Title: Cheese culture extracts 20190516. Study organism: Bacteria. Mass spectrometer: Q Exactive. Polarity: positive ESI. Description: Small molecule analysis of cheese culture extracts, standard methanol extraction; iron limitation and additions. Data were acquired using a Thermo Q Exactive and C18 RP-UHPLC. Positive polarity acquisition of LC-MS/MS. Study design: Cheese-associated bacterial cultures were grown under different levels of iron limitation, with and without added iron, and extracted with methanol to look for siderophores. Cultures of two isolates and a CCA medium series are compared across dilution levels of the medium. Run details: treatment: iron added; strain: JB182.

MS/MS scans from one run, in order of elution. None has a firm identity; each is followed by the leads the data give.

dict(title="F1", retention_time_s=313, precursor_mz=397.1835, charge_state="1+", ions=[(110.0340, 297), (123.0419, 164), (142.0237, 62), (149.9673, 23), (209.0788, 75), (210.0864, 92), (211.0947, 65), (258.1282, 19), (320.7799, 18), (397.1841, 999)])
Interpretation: Tentative composition C18H30NaO8+. Estimated probability 0.69.
Ranked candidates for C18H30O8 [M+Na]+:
tetraethyl hexane-1,1,6,6-tetracarboxylate, CCOC(=O)C(CCCCC(C(=O)OCC)C(=O)OCC)C(=O)OCC (0.38)
none of these (0.62)
Fragment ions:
123.0419 C5H8NaO2+
209.0788 C9H14NaO4+
211.0947 C9H16NaO4+
397.1841 C18H30NaO8+ precursor

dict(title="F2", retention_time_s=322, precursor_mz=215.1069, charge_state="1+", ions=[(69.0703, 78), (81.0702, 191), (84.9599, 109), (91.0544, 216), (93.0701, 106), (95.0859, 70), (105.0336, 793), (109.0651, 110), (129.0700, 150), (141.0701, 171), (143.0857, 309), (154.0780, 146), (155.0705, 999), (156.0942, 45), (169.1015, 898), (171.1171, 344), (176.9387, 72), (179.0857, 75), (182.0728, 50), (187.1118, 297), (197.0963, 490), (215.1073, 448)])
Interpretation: Ion formula C14H15O2+; adduct and structure open. Estimated probability 0.99.
Ranked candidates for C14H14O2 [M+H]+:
4-methyl-2-phenyl-3-prop-2-enyl-2H-furan-5-one, C=CCC1=C(C)C(=O)OC1c1ccccc1 (0.07)
3-phenyl-4,5,6,7-tetrahydro-3H-2-benzofuran-1-one, O=C1OC(c2ccccc2)C2=C1CCCC2 (0.03)
none of these (0.90)
Fragment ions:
69.0703 C5H9+
81.0702 C6H9+
91.0544 C7H7+
93.0701 C7H9+
95.0859 C7H11+
105.0336 C7H5O+
109.0651 C7H9O+
129.0700 C10H9+ loss of C4H6O2
141.0701 C11H9+ loss of C3H6O2
143.0857 C11H11+ loss of C3H4O2
154.0780 C12H10+•
169.1015 C13H13+ loss of CH2O2
171.1171 C13H15+ loss of CO2
179.0857 C14H11+ loss of 2 H2O
187.1118 C13H15O+ loss of CO
197.0963 C14H13O+ loss of H2O
215.1073 C14H15O2+ precursor

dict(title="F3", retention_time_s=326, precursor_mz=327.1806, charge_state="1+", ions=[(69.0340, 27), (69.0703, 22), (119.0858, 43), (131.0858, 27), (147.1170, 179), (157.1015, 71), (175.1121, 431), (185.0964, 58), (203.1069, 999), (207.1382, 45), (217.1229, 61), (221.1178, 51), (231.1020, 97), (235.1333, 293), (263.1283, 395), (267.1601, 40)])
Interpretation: Ion C17H27O6+, likely [M+H]+ of C17H26O6; structure open. Estimated probability 0.98.
Fragment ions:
119.0858 C9H11+
147.1170 C11H15+
157.1015 C12H13+
175.1121 C12H15O+
207.1382 C13H19O2+
217.1229 C14H17O2+
221.1178 C13H17O3+
231.1020 C14H15O3+ loss of C3H12O3
235.1333 C14H19O3+ loss of C3H8O3
263.1283 C15H19O4+ loss of C2H8O2

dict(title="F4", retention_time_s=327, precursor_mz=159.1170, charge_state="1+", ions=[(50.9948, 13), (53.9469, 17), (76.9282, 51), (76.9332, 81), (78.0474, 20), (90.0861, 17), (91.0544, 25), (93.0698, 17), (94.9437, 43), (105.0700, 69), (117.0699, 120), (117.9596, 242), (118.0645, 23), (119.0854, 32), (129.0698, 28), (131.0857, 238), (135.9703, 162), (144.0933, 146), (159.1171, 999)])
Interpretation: Ion formula C12H15+; adduct and structure open. Estimated probability 1.00.
Fragment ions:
91.0544 C7H7+ loss of C5H8
93.0698 C7H9+ loss of C5H6
105.0700 C8H9+ loss of C4H6
117.0699 C9H9+ loss of C3H6
119.0854 C9H11+ loss of C3H4
129.0698 C10H9+ loss of C2H6
131.0857 C10H11+ loss of C2H4
144.0933 C11H12+•
159.1171 C12H15+ precursor

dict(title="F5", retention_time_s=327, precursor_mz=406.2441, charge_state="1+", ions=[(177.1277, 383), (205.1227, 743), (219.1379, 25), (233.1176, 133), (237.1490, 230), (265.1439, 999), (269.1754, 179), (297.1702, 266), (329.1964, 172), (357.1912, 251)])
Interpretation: Ion C19H36NO8+, likely [M+NH4]+ of C19H32O8; structure open. Class: Carboxylic acids and derivatives. Estimated probability 0.96.
Fragment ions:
177.1277 C12H17O+
205.1227 C13H17O2+
269.1754 C15H25O4+
297.1702 C16H25O5+
329.1964 C17H29O6+ loss of C2H7NO2
357.1912 C18H29O7+ loss of CH7NO

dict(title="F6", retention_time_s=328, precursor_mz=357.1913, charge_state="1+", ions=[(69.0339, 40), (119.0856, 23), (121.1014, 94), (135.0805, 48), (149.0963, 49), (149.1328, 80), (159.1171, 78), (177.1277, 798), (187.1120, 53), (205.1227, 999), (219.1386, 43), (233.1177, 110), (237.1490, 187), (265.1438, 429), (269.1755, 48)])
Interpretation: Ion C18H29O7+, likely [M+H]+ of C18H28O7; structure open. Estimated probability 0.87.
Fragment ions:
121.1014 C9H13+
135.0805 C9H11O+
149.0963 C10H13O+
149.1328 C11H17+
159.1171 C12H15+
177.1277 C12H17O+
187.1120 C13H15O+
205.1227 C13H17O2+
219.1386 C14H19O2+
237.1490 C14H21O3+
265.1438 C15H21O4+ loss of C3H8O3
269.1755 C15H25O4+ loss of C3H4O3

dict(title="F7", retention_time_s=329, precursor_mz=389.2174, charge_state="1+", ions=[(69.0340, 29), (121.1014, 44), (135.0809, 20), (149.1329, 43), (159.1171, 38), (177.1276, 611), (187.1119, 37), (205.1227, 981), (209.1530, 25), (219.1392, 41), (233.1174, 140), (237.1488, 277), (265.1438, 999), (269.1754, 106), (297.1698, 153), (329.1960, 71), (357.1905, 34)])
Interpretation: Ion C19H33O8+, likely [M+H]+ of C19H32O8; structure open. Class: Carboxylic acids and derivatives. Estimated probability 0.95.
Fragment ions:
121.1014 C9H13+
149.1329 C11H17+
177.1276 C12H17O+
205.1227 C13H17O2+
237.1488 C14H21O3+
269.1754 C15H25O4+
297.1698 C16H25O5+ loss of C3H8O3
329.1960 C17H29O6+ loss of C2H4O2

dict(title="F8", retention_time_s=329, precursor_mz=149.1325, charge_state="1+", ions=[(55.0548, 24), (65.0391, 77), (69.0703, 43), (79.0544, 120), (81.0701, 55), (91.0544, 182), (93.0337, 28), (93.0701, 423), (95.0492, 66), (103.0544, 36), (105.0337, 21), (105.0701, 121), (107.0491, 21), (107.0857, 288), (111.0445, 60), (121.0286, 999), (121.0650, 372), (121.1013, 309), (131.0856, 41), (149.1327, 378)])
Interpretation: Ion formula C11H17+; adduct and structure open. Estimated probability 1.00.
Fragment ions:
65.0391 C5H5+ loss of C6H12
69.0703 C5H9+ loss of C6H8
79.0544 C6H7+ loss of C5H10
81.0701 C6H9+ loss of C5H8
91.0544 C7H7+ loss of C4H10
93.0701 C7H9+ loss of C4H8
105.0701 C8H9+ loss of C3H8
107.0857 C8H11+ loss of C3H6
121.1013 C9H13+ loss of C2H4
149.1327 C11H17+ precursor
